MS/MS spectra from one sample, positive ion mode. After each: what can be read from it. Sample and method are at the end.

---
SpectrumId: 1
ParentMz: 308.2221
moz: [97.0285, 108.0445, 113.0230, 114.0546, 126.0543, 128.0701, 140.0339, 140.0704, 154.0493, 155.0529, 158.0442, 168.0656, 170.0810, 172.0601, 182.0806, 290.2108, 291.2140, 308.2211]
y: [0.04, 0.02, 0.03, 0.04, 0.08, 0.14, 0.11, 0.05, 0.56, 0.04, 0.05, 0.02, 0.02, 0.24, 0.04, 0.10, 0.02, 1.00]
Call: Losses from the precursor: H2O to 290.2108. Assigned ions: 154.0493 C7H8NO3+, 128.0701 C6H10NO2+. Ion C18H30NO3+, likely [M+H]+ of C18H29NO3; structure open. Observed at 13.4 min.

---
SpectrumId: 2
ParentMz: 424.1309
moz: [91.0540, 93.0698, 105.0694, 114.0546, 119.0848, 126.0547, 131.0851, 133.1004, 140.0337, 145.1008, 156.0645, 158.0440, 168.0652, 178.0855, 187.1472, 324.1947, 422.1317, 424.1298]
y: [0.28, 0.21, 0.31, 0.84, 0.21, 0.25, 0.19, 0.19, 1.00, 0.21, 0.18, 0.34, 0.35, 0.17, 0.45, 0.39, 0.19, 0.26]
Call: By mass alone: 145.1008 C11H13+, 140.0337 C6H6NO3+, 133.1004 C10H13+, 119.0848 C9H11+, 114.0546 C5H8NO2+, 105.0694 C8H9+, 93.0698 C7H9+, 91.0540 C7H7+. Candidate ion formulas, none certain: C23H23NO5P+, score 0.65; C22H22N3O4S+, score 0.24. If right, neutral C23H22NO5P, [M+H]+. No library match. Observed at 13.4 min.

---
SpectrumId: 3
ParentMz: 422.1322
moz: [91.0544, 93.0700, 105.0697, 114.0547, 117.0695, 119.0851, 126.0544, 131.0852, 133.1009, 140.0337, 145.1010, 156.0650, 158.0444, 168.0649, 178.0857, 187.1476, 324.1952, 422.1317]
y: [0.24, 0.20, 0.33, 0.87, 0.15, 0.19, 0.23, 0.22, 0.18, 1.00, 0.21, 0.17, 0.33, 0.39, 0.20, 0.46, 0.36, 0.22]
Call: By mass alone: 145.1010 C11H13+, 140.0337 C6H6NO3+, 131.0852 C10H11+, 119.0851 C9H11+, 114.0547 C5H8NO2+, 105.0697 C8H9+, 93.0700 C7H9+, 91.0544 C7H7+. Candidate ion formulas, none certain: C22H20N3O6+, score 0.20; C15H25N3O9P+, score 0.20. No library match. Observed at 13.5 min.

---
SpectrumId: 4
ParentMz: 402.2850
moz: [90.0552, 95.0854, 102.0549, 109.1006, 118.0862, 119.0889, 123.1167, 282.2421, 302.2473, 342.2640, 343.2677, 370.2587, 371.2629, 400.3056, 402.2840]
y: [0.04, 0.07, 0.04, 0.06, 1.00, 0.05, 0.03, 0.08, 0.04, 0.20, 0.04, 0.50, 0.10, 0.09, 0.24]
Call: Losses from the precursor: CH4O to 370.2587, C2H4O2 to 342.2640. Tentative composition C21H40NO6+. Observed at 13.5 min.

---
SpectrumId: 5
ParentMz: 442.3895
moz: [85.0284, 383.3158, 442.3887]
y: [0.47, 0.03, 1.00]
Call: The ion is C26H52NO4+. Likely class: Fatty Acyls. Observed at 13.7 min.

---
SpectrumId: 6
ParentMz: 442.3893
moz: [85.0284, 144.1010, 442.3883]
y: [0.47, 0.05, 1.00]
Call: The ion is C26H52NO4+. Likely class: Fatty Acyls. Observed at 13.7 min.

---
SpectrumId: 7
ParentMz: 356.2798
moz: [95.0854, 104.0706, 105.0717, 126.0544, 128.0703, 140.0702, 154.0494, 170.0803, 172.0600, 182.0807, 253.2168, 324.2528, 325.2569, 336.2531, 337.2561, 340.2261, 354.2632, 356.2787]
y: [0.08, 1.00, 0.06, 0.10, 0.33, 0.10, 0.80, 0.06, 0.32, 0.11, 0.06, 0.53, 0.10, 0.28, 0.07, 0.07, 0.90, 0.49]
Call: Losses from the precursor: CH4O to 324.2528. Fragments: 154.0494 C7H8NO3+, 104.0706 C4H10NO2+. Ion C20H38NO4+, likely [M+H]+ of C20H37NO4; structure open. Observed at 13.7 min.

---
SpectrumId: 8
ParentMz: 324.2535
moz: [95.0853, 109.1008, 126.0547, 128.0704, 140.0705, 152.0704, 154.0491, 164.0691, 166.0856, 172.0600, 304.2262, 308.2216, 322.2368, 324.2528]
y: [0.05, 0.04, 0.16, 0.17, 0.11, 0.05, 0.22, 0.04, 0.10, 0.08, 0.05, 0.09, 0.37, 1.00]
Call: Ion C19H34NO3+, likely [M+H]+ of C19H33NO3; structure open. Observed at 13.8 min.
Candidates for C19H33NO3 [M+H]+, with the chance of each: Melophlin O, CCC(C)CCCCCCCCC(O)=C1C(=O)C(C)N(C)C1=O, p=15%; Melophlin N, CC(C)CCCCCCCCCC(O)=C1C(=O)C(C)N(C)C1=O, p=12%; Melophlin C, CCCCCCCC(C)CCCC(O)=C1C(=O)C(C)N(C)C1=O, p=9%; melophlin B, CCCCCCCCC(C)CCC(O)=C1C(=O)C(C)N(C)C1=O, p=6%; none of these, p=58%

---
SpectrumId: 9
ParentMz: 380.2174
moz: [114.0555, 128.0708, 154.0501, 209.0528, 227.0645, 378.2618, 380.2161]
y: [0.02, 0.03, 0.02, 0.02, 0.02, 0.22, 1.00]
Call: The ion is C22H31NNaO3+. This ion alone may not settle the call. Observed at 13.8 min.

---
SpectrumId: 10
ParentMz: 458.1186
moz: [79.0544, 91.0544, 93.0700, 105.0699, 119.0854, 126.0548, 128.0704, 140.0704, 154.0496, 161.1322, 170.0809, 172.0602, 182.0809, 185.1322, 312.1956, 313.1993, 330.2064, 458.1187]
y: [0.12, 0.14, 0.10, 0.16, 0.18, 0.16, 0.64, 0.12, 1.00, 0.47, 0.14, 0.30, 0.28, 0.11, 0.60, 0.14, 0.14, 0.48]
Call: By mass alone: 161.1322 C12H17+, 119.0854 C9H11+, 105.0699 C8H9+, 93.0700 C7H9+, 91.0544 C7H7+, 79.0544 C6H7+. No formula scored well. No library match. Observed at 13.9 min.

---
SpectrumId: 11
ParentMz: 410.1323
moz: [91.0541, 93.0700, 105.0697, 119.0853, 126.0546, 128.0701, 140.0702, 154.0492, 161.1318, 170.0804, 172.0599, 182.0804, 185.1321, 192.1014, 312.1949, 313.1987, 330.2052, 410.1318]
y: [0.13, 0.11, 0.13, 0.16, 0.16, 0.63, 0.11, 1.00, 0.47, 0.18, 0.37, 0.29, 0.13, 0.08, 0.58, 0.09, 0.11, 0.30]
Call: By mass alone: 161.1318 C12H17+, 119.0853 C9H11+, 105.0697 C8H9+, 93.0700 C7H9+, 91.0541 C7H7+. No formula scored well. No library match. Observed at 14.0 min.

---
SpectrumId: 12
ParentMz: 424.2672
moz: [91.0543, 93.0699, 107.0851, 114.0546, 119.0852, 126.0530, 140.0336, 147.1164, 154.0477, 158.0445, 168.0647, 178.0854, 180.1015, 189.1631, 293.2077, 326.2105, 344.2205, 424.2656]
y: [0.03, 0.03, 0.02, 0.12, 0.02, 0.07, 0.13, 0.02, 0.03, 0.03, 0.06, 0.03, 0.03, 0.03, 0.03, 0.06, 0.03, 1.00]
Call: By mass alone: 147.1164 C11H15+, 140.0336 C6H6NO3+, 119.0852 C9H11+, 114.0546 C5H8NO2+, 107.0851 C8H11+, 93.0699 C7H9+, 91.0543 C7H7+. No formula scored well. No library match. Observed at 14.0 min.

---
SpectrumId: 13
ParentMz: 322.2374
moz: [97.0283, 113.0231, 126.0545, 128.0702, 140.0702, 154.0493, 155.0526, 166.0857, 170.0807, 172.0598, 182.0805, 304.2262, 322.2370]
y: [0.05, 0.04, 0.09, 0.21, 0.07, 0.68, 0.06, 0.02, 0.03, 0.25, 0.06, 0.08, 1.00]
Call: Losses from the precursor: H2O to 304.2262. Fragments: 304.2262 C19H30NO2+, 154.0493 C7H8NO3+, 128.0702 C6H10NO2+, 126.0545 C6H8NO2+. Ion C19H32NO3+, likely [M+H]+ of C19H31NO3; structure open. Observed at 14.1 min.

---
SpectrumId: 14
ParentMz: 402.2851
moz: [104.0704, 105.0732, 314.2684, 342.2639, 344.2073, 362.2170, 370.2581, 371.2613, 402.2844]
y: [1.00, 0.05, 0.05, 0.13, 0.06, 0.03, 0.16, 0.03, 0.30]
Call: Losses from the precursor: CH4O to 370.2581, C2H4O2 to 342.2639. Assigned ions: 370.2581 C20H36NO5+, 342.2639 C19H36NO4+, 104.0704 C4H10NO2+. Tentative composition C21H40NO6+. Likely class: Carboxylic acids and derivatives. Observed at 14.1 min.

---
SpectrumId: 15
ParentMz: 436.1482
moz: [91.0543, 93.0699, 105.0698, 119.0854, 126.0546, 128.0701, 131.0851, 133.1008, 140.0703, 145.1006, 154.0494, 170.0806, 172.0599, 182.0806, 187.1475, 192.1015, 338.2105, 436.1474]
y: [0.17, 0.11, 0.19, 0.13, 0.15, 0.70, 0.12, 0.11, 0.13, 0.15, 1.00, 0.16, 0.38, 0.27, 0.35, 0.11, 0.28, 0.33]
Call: By mass alone: 145.1006 C11H13+, 133.1008 C10H13+, 131.0851 C10H11+, 119.0854 C9H11+, 105.0698 C8H9+, 93.0699 C7H9+, 91.0543 C7H7+. Candidate ion formulas, none certain: C23H22N3O6+, score 0.57; C21H27NO7P+, score 0.32. If right, neutral C23H21N3O6, [M+H]+. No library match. Observed at 14.1 min.

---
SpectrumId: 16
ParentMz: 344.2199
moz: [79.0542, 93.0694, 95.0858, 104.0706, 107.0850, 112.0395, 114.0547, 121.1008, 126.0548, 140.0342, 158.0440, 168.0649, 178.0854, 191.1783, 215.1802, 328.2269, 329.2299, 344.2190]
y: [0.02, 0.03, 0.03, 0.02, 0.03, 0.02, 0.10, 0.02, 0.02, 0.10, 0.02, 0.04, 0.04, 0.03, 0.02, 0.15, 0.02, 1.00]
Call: Tentative composition C19H31NNaO3+. This ion alone may not settle the call. Observed at 14.1 min.

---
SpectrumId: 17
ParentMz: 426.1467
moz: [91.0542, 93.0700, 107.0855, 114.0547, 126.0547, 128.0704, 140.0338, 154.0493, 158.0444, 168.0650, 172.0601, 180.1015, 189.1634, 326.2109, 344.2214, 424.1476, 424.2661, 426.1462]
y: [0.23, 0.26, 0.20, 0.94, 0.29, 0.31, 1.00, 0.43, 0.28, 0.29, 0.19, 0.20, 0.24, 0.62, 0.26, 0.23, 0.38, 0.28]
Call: By mass alone: 140.0338 C6H6NO3+, 114.0547 C5H8NO2+, 107.0855 C8H11+, 93.0700 C7H9+, 91.0542 C7H7+. No formula scored well. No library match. Observed at 14.1 min.

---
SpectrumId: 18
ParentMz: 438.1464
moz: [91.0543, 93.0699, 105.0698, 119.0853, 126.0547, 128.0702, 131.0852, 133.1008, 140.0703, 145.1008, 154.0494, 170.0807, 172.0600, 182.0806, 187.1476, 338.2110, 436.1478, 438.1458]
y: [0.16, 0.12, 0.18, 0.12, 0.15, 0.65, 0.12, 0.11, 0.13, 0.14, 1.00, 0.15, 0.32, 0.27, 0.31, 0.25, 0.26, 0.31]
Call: By mass alone: 145.1008 C11H13+, 133.1008 C10H13+, 131.0852 C10H11+, 119.0853 C9H11+, 105.0698 C8H9+, 93.0699 C7H9+, 91.0543 C7H7+. Candidate ion formulas, none certain: C23H24N3O4S+, score 0.33. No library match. Observed at 14.1 min.

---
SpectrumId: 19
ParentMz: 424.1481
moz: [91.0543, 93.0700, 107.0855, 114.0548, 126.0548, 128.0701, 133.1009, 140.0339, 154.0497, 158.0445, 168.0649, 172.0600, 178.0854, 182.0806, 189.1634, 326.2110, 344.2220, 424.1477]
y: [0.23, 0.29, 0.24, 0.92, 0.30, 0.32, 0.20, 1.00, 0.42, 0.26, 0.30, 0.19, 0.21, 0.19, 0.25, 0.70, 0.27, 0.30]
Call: By mass alone: 140.0339 C6H6NO3+, 133.1009 C10H13+, 114.0548 C5H8NO2+, 107.0855 C8H11+, 93.0700 C7H9+, 91.0543 C7H7+. No formula scored well. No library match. Observed at 14.1 min.

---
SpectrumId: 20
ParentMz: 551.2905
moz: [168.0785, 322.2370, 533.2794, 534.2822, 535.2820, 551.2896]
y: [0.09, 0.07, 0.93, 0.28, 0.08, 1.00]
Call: Losses from the precursor: H2O to 533.2794. Candidate ion formulas, none certain: C33H40N2NaO4+, score 0.49; C35H39N2O4+, score 0.15. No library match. Observed at 14.2 min.

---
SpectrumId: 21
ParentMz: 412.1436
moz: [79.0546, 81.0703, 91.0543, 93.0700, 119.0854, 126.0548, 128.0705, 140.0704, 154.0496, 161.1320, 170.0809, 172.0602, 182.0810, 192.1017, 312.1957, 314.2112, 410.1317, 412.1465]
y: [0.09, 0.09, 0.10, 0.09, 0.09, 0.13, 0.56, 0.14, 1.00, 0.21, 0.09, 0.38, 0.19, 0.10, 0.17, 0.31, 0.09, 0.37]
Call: By mass alone: 161.1320 C12H17+, 119.0854 C9H11+, 93.0700 C7H9+, 91.0543 C7H7+, 81.0703 C6H9+, 79.0546 C6H7+. No formula scored well. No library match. Observed at 14.2 min.

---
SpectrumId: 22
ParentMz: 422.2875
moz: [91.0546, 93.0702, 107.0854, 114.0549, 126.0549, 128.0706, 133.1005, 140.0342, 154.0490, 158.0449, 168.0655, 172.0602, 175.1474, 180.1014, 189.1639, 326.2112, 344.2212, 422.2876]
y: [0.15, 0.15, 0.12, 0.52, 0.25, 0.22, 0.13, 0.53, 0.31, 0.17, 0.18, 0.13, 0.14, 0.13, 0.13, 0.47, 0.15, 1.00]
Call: Candidate ion formulas, none certain: C24H40NO5+, score 0.76. Assuming C24H40NO5+: fragment formulas: 326.2112 C21H28NO2+, 154.0490 C7H8NO3+. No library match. Observed at 14.3 min.

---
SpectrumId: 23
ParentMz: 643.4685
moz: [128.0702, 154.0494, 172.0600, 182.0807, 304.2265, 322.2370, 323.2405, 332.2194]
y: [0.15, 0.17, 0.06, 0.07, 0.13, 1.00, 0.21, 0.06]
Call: The ion at 322.2370 would be the monomer if this is a proton-bound dimer. Candidate ion formulas, none certain: C38H63N2O6+, score 0.10. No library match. Observed at 14.4 min.

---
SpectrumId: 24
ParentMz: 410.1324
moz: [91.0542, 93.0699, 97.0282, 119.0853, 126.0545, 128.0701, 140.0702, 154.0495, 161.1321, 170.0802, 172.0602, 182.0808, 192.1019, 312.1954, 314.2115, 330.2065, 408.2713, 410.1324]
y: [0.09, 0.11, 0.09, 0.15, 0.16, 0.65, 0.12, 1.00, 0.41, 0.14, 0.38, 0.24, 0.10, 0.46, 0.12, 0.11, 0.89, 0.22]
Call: By mass alone: 161.1321 C12H17+, 119.0853 C9H11+, 93.0699 C7H9+, 91.0542 C7H7+. No formula scored well. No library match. Observed at 14.4 min.

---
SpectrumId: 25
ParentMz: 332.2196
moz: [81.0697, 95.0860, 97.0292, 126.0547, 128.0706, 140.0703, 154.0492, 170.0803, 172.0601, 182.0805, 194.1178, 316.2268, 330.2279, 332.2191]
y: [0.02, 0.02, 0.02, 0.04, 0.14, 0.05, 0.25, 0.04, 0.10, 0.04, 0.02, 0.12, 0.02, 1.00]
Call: Tentatively CCCCCCCCCCCC(=O)c1c(O)c(C)n(C)c1O or a related isomer (C18H31NO3, [M+Na]+). This ion alone may not settle the call. Observed at 14.4 min.

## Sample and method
Source: Melophlus (sponge)
Method: C18 reversed phase, positive ESI, Bruker ImpactII Qq-TOF
Extract: dichloromethane-methanol (1:1)
Setting: Guam
Material: frozen sponge tissue
Project: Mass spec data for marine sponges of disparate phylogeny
